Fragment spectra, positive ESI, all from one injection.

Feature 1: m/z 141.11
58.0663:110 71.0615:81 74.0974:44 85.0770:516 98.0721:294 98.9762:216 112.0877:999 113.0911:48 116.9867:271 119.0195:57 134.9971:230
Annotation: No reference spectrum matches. No confident formula. RT = 12.6 min

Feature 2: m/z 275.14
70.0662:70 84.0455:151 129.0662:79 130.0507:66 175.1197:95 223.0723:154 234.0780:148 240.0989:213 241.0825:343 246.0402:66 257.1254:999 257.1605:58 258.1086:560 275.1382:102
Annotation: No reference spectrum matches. No confident formula. By mass alone: 130.0507 C5H8NO3+, 129.0662 C5H9N2O2+, 84.0455 C4H6NO+, 70.0662 C4H8N+. RT = 12.6 min

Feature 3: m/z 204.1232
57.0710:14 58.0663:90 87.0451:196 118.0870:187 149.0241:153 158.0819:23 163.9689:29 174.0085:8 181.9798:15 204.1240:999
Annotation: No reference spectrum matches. No confident formula. By mass alone: 158.0819 C7H12NO3+, 118.0870 C5H12NO2+, 87.0451 C4H7O2+. RT = 12.8 min

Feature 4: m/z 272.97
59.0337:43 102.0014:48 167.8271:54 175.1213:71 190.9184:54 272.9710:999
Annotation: Reads as inorganic or metal-containing ion. A better scan would help confirm this. Confidence 0.78. RT = 12.8 min

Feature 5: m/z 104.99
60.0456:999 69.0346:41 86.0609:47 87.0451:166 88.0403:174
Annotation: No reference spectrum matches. No confident formula. RT = 12.8 min

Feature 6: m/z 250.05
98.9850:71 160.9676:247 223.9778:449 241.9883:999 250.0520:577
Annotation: Reads as inorganic or metal-containing ion. Confidence 0.80. RT = 12.6 min

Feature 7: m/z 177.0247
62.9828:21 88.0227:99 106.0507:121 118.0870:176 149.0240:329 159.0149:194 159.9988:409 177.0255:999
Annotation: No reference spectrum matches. No confident formula. By mass alone: 106.0507 C3H8NO3+. RT = 12.6 min

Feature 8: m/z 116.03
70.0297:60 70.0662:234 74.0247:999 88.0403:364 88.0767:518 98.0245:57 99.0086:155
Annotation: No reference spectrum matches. No confident formula. RT = 12.6 min

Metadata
Source: Avena barbata
Instrument: Q Exactive
Study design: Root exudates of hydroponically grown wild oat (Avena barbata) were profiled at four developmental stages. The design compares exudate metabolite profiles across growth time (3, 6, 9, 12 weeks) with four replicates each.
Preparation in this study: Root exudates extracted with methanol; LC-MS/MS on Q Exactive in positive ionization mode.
Setting: hydroponic culture
Method: positive mode, MS/MS, Q Exactive
Extract: methanol
Material: root exudate
Time: 9 weeks
Study: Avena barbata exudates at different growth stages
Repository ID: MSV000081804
